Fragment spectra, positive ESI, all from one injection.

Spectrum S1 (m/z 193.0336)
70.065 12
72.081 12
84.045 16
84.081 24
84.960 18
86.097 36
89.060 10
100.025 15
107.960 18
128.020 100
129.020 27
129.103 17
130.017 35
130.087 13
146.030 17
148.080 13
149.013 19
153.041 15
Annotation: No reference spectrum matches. No confident formula. Small ions: 89.060 C4H9O2+. RT 19 s.

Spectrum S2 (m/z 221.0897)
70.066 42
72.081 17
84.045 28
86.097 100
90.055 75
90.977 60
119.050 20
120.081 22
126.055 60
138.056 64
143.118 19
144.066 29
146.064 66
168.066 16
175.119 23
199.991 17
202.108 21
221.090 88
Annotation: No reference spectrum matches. No confident formula. Small ions: 168.066 C8H10NO3+, 144.066 C6H10NO3+, 138.056 C7H8NO2+, 126.055 C6H8NO2+, 120.081 C8H10N+, 90.055 C3H8NO2+, 86.097 C5H12N+, 84.045 C4H6NO+, 72.081 C4H10N+, 70.066 C4H8N+. RT 48 s.

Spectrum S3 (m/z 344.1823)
70.065 60 C4H8N+
72.081 64 C4H10N+
84.045 9 C4H6NO+
84.081 8 C5H10N+
86.097 84 C5H12N+
102.055 11 C4H8NO2+
112.051 12 C4H6N3O+
116.071 100 C5H10NO2+
117.074 8
118.087 37 C5H12NO2+
129.103 11 C6H13N2O+
157.134 9 C8H17N2O+ (C7H9NO5 lost)
183.113 38 C9H15N2O2+ (C6H11NO4 lost)
185.165 9 C10H21N2O+ (C5H5NO5 lost)
201.124 42 C9H17N2O3+ (C6H9NO3 lost)
211.108 6 C10H15N2O3+ (C5H11NO3 lost)
229.118 10 C10H17N2O4+ (C5H9NO2 lost)
231.098 25 C9H15N2O5+ (C6H11NO lost)
Annotation: Tentatively Leu-Asp-Pro, CC(C)CC(N)C(=O)NC(CC(=O)O)C(=O)N1CCCC1C(=O)O or a related isomer (C15H25N3O6, [M+H]+). RT 56 s.
Candidates for C15H25N3O6 [M+H]+, with the chance of each: Leu-Asp-Pro, CC(C)CC(N)C(=O)NC(CC(=O)O)C(=O)N1CCCC1C(=O)O 0.17 | Ile-Asp-Pro, CCC(C)C(N)C(=O)NC(CC(=O)O)C(=O)N1CCCC1C(=O)O 0.08 | none of these 0.75

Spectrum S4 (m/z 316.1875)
60.045 4 C2H6NO+
70.065 23 C4H8N+
72.081 10 C4H10N+
84.081 7 C5H10N+
86.097 100 C5H12N+
87.055 4 C3H7N2O+
87.100 5
116.071 60 C5H10NO2+
117.074 4
129.103 4 C6H13N2O+ (C8H13NO4 lost)
157.097 5 C7H13N2O2+ (C7H13NO3 lost)
159.065 4 C7H11O4+ (C7H15N3O lost)
173.129 38 C8H17N2O2+ (C6H9NO3 lost)
199.181 21 C11H23N2O+ (C3H3NO4 lost)
201.124 8 C9H17N2O3+ (C5H9NO2 lost)
203.140 6 C9H19N2O3+ (C5H7NO2 lost)
216.123 16 C10H18NO4+ (C4H8N2O lost)
227.176 8 C12H23N2O2+ (C2H3NO3 lost)
Annotation: Tentatively Ser-Leu-Pro, CC(C)CC(NC(=O)C(N)CO)C(=O)N1CCCC1C(=O)O or a related isomer (C14H25N3O5, [M+H]+). Class: Carboxylic acids and derivatives. RT 91 s.
Candidates for C14H25N3O5 [M+H]+, with the chance of each: Ser-Ile-Pro, CCC(C)C(NC(=O)C(N)CO)C(=O)N1CCCC1C(=O)O 0.17 | Ser-Leu-Pro, CC(C)CC(NC(=O)C(N)CO)C(=O)N1CCCC1C(=O)O 0.05 | Ile-Ser-Pro, CCC(C)C(N)C(=O)NC(CO)C(=O)N1CCCC1C(=O)O 0.05 | none of these 0.73

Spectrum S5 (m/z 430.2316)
70.066 100 C4H8N+
72.081 57 C4H10N+
86.097 90 C5H12N+
110.072 12 C5H8N3+
127.087 12 C6H11N2O+
129.103 12 C6H13N2O+
155.082 12 C7H11N2O2+
157.134 14 C8H17N2O+
164.071 29 C9H10NO2+
182.082 31 C9H12NO3+
185.129 16 C9H17N2O2+
185.166 13 C10H21N2O+
215.139 20 C10H19N2O3+
217.119 15 C9H17N2O4+
229.155 70 C11H21N2O3+
247.129 12 C10H19N2O5+ (C8H13N3O2 lost)
287.140 25 C16H19N2O3+ (C2H13N3O4 lost)
305.150 26 C16H21N2O4+ (C2H11N3O3 lost)
Annotation: Likely formula C18H31N5O7 ([M+H]+, ion C18H32N5O7+). RT 99 s.

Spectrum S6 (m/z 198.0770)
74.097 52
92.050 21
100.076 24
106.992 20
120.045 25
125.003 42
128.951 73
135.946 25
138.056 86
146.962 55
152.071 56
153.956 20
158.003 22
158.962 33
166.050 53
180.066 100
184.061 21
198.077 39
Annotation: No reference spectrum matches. No confident formula. Neutral losses: H2O to 180.066, CH4O to 166.050, CH2O2 to 152.071, C2H4O2 to 138.056. Small ions: 152.071 C8H10NO2+, 138.056 C7H8NO2+, 100.076 C5H10NO+, 92.050 C6H6N+. RT 100 s.

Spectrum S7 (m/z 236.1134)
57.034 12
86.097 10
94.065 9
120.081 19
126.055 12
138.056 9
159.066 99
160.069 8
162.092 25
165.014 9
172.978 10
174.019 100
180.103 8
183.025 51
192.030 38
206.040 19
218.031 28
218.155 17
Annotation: Composition C9H18NO6+; not identified further. Some main peaks are unassigned, so the spectrum may be mixed. RT 120 s.

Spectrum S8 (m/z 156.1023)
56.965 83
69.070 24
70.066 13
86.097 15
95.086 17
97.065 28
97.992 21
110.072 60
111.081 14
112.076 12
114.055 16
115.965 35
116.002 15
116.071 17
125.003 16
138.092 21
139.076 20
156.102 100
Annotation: Composition C8H14NO2+; not identified further. RT 128 s.

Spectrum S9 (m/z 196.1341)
72.937 19
93.070 6 C7H9+ (C4H9NO2 lost)
108.081 10 C7H10N+ (C4H8O2 lost)
109.065 29 C7H9O+ (C4H9NO lost)
109.102 10 C8H13+ (C3H5NO2 lost)
113.964 97
115.964 6
124.076 9 C7H10NO+ (C4H8O lost)
131.975 53
136.113 8 C9H14N+ (C2H4O2 lost)
137.097 56 C9H13O+ (C2H5NO lost)
138.100 7
154.123 100 C9H16NO+ (C2H2O lost)
154.991 12
155.126 10
156.102 7 C8H14NO2+ (C3H4 lost)
172.978 6
196.134 24 C11H18NO2+ precursor
Annotation: Ion formula probably C11H18NO2+. RT 142 s.

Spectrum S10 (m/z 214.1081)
70.066 40 C4H8N+ (C6H8O4 lost)
72.081 58 C4H10N+ (C6H6O4 lost)
86.097 39 C5H12N+ (C5H4O4 lost)
88.076 25 C4H10NO+ (C6H6O3 lost)
102.055 100 C4H8NO2+ (C6H8O2 lost)
111.081 44 C7H11O+ (C3H5NO3 lost)
116.071 43 C5H10NO2+ (C5H6O2 lost)
122.061 37 C7H8NO+ (C3H8O3 lost)
130.087 36 C6H12NO2+ (C4H4O2 lost)
133.102 71
136.076 26 C8H10NO+ (C2H6O3 lost)
139.076 26 C8H11O2+ (C2H5NO2 lost)
141.001 79
144.103 25 C7H14NO2+ (C3H2O2 lost)
149.941 51
151.112 40
158.027 35
196.098 24 C10H14NO3+ (H2O lost)
Annotation: Likely formula C10H15NO4 ([M+H]+, ion C10H16NO4+). RT 144 s.
Candidates for C10H15NO4 [M+H]+, with the chance of each: 2-[[(2E,4E)-hexa-2,4-dienoyl]amino]-3-hydroxybutanoic acid, CC=CC=CC(=O)NC(C(=O)O)C(C)O 0.48 | none of these 0.52

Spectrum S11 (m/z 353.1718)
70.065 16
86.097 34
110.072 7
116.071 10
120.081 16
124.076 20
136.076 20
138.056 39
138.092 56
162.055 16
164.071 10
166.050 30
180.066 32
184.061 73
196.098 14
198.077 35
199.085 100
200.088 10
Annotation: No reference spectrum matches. Ranked ion formulas (unconfirmed): C17H25N2O6+, score 0.28. Small ions: 138.092 C8H12NO+, 138.056 C7H8NO2+, 136.076 C8H10NO+, 124.076 C7H10NO+, 120.081 C8H10N+, 116.071 C5H10NO2+, 110.072 C5H8N3+, 86.097 C5H12N+, 70.065 C4H8N+. RT 146 s.

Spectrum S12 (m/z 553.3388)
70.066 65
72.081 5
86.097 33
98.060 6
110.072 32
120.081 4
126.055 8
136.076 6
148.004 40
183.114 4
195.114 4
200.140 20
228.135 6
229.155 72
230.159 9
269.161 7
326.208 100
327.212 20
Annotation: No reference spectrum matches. No confident formula. Small ions: 136.076 C8H10NO+, 126.055 C6H8NO2+, 110.072 C5H8N3+, 98.060 C5H8NO+, 86.097 C5H12N+, 70.066 C4H8N+. RT 150 s.

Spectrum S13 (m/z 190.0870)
91.054 9 C7H7+ (C4H5NO2 lost)
105.963 9
116.967 4
121.065 50 C8H9O+ (C3H3NO lost)
121.967 8
128.020 18
134.097 14 C9H12N+ (C2O2 lost)
139.983 7
145.065 6 C10H9O+ (CH3NO lost)
146.061 11 C9H8NO+ (C2H4O lost)
147.068 16 C9H9NO+•
162.055 93 C9H8NO2+ (C2H4 lost)
162.092 55 C10H12NO+ (CO lost)
163.058 9
163.094 6
164.107 8
167.977 9
190.087 100 C11H12NO2+ precursor
Annotation: Ion formula probably C11H12NO2+. RT 157 s.

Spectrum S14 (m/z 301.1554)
81.070 3 C6H9+
86.097 5 C5H12N+
93.070 3 C7H9+
120.081 3 C8H10N+ (C9H11NO3 lost)
124.076 11 C7H10NO+ (C10H11NO2 lost)
130.066 36 C9H8N+ (C8H13NO3 lost)
131.069 10
131.086 3 C10H11+ (C7H10N2O3 lost)
180.103 54 C10H14NO2+ (C7H7NO lost)
227.118 7 C14H15N2O+ (C3H6O2 lost)
241.134 3 C15H17N2O+ (C2H4O2 lost)
255.113 29 C15H15N2O2+ (C2H6O lost)
256.117 6
257.129 10 C15H17N2O2+ (C2H4O lost)
259.145 6 C15H19N2O2+ (C2H2O lost)
273.160 21 C16H21N2O2+ (CO lost)
274.164 3
301.155 100 C17H21N2O3+ precursor
Annotation: Ion formula probably C17H21N2O3+. Possibly formed in the source. RT 173 s.

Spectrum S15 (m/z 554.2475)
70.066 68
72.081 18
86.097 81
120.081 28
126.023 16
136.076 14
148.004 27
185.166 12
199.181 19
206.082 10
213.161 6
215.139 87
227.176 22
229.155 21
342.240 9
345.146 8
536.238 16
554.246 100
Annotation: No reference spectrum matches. No confident formula. Neutral losses: H2O to 536.238. Small ions: 136.076 C8H10NO+, 120.081 C8H10N+, 86.097 C5H12N+, 72.081 C4H10N+, 70.066 C4H8N+. RT 189 s.

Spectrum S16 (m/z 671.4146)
70.066 100 C4H8N+
72.081 15 C4H10N+
86.097 9 C5H12N+
98.060 17 C5H8NO+
120.081 42 C8H10N+
124.076 7 C7H10NO+
126.056 21 C6H8NO2+
148.076 9 C9H10NO+
171.150 11 C9H19N2O+
195.114 8 C10H15N2O2+
199.145 9 C10H19N2O2+
217.134 32 C13H17N2O+
245.129 22 C14H17N2O2+
279.171 16 C15H23N2O3+
360.192 9 C19H26N3O4+
376.224 15 C20H30N3O4+
473.277 84 C25H37N4O5+ (C10H18N2O2 lost)
474.280 32
Annotation: Tentatively CC(C)CC(NC(=O)C(Cc1ccccc1)NC(=O)C1CCCN1C(=O)C1CCCN1C(=O)C(NC(=O)C(N)C(C)C)C(C)C)C(=O)O or a related isomer (C35H54N6O7, [M+H]+). Class: Polypeptides. RT 189 s.
Candidates for C35H54N6O7 [M+H]+, with the chance of each: CC(C)CC(NC(=O)C(Cc1ccccc1)NC(=O)C1CCCN1C(=O)C1CCCN1C(=O)C(NC(=O)C(N)C(C)C)C(C)C)C(=O)O 0.59 | CCC(C)C(NC(=O)C(Cc1ccccc1)NC(=O)C1CCCN1C(=O)C1CCCN1C(=O)C(NC(=O)C(N)C(C)C)C(C)C)C(=O)O (in silico) 0.04 | none of these 0.37

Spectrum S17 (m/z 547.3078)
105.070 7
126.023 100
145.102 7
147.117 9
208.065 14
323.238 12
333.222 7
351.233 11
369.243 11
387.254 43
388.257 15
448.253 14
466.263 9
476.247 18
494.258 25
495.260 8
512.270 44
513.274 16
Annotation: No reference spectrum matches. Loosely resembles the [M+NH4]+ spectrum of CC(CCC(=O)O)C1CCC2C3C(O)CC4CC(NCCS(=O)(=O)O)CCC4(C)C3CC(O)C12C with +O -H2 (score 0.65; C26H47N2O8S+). No confident formula. Neutral losses: H2O + NH3 to 512.270. Small ions: 147.117 C11H15+, 145.102 C11H13+, 105.070 C8H9+. RT 197 s.

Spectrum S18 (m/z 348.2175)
81.070 4 C6H9+
95.086 5 C7H11+
107.086 6 C8H11+
148.076 4
173.097 5 C12H13O+ (C8H17NO3 lost)
187.112 4 C13H15O+ (C7H15NO3 lost)
209.133 10
211.112 24
212.116 4
249.164 11 C19H21+ (CH9NO4 lost)
267.175 100 C19H23O+ (CH7NO3 lost)
268.178 22
285.185 31 C19H25O2+ (CH5NO2 lost)
286.189 7
303.196 6 C19H27O3+ (CH3NO lost)
313.180 13 C20H25O3+ (H2O + NH3 lost)
331.191 36 C20H27O4+ (NH3 lost)
332.194 9
Annotation: Likely formula C20H26O4 ([M+NH4]+, ion C20H30NO4+). RT 204 s.

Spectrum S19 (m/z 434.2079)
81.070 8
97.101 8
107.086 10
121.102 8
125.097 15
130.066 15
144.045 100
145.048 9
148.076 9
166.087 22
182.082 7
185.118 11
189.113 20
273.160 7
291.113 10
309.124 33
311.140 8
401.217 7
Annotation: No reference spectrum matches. Ranked ion formulas (unconfirmed): C25H28N3O4+, score 0.71. Top candidate: [M+H]+ of C25H27N3O4. Assuming C25H28N3O4+: assigned ions: 311.140 C18H19N2O3+, 309.124 C18H17N2O3+, 291.113 C18H15N2O2+, 273.160 C16H21N2O2+, 189.113 C9H17O4+, 185.118 C10H17O3+, 182.082 C9H12NO3+, 166.087 C9H12NO2+, 148.076 C9H10NO+, 144.045 C9H6NO+, 130.066 C9H8N+, 125.097 C8H13O+, 121.102 C9H13+, 107.086 C8H11+, 97.101 C7H13+, 81.070 C6H9+. RT 217 s.

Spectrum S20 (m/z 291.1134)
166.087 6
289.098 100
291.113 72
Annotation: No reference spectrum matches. Ranked ion formulas (unconfirmed): C18H15N2O2+, score 0.90. Top candidate: [M+H]+ of C18H14N2O2. RT 223 s.

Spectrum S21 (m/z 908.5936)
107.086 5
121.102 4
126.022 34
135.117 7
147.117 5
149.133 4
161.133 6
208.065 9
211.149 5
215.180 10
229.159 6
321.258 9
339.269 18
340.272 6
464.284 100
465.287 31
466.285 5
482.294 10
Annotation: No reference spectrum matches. No confident formula. Small ions: 161.133 C12H17+, 135.117 C10H15+. RT 238 s.

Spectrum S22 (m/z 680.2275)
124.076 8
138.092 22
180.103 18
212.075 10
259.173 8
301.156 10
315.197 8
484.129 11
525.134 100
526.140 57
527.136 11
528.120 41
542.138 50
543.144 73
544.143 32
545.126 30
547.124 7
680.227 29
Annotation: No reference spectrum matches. No confident formula. Small ions: 138.092 C8H12NO+, 124.076 C7H10NO+. RT 250 s.

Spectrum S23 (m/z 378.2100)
81.070 5 C6H9+
95.086 5 C7H11+
126.022 5
165.019 5
183.030 4
209.133 8 C16H17+ (C5H15NO3S lost)
211.112 24 C15H15O+ (C6H17NO2S lost)
249.164 12 C19H21+ (C2H11NO3S lost)
251.201 7 C16H27O2+ (C5H5NOS lost)
252.205 5
267.175 100 C19H23O+ (C2H9NO2S lost)
268.178 22
297.168 6 C20H25S+ (CH7NO3 lost)
313.180 20 C20H25O3+ (CH7NS lost)
315.178 17 C20H27OS+ (CH5NO2 lost)
343.173 7 C21H27O2S+ (H2O + NH3 lost)
361.184 24 C21H29O3S+ (NH3 lost)
362.187 7
Annotation: Likely formula C21H28O3S ([M+NH4]+, ion C21H32NO3S+). RT 253 s.

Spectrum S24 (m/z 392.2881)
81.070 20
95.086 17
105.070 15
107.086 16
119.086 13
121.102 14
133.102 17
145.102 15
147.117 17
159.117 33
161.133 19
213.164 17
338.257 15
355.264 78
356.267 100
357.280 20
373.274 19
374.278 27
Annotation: Likely formula C24H38O4 ([M+H]+, ion C24H39O4+). Class: Steroids and steroid derivatives. What was isolated is the M+1 isotope of that ion. RT 255 s.

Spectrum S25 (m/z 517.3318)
81.070 25 C6H9+
93.070 20 C7H9+
95.086 25 C7H11+
104.107 18 C5H14NO+
107.086 19 C8H11+
109.102 24 C8H13+
121.102 18 C9H13+
126.022 55 C2H8NO3S+
135.117 24 C10H15+
147.117 18 C11H15+
159.117 23 C12H15+
161.133 26 C12H17+
175.149 18 C13H19+
208.065 18 C7H14NO4S+
367.300 53
385.311 40
464.284 100 C26H42NO4S+ (2 H2O + NH3 lost)
465.287 40
Annotation: Tentatively Taurodeoxycholic acid, CC(CCC(=O)NCCS(=O)(=O)O)C1CCC2C3CCC4CC(O)CCC4(C)C3CC(O)C12C or a related isomer (C26H45NO6S, [M+NH4]+). RT 260 s.
Candidates for C26H45NO6S [M+NH4]+, with the chance of each: Taurochenodeoxycholic acid, CC(CCC(=O)NCCS(=O)(=O)O)C1CCC2C3C(O)CC4CC(O)CCC4(C)C3CCC12C 0.11 | Taurodeoxycholic acid, CC(CCC(=O)NCCS(=O)(=O)O)C1CCC2C3CCC4CC(O)CCC4(C)C3CC(O)C12C 0.06 | none of these 0.83

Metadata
Source: Mus musculus
Instrument: Q-Exactive
Material: feces
Dataset: assorted dataset
MassIVE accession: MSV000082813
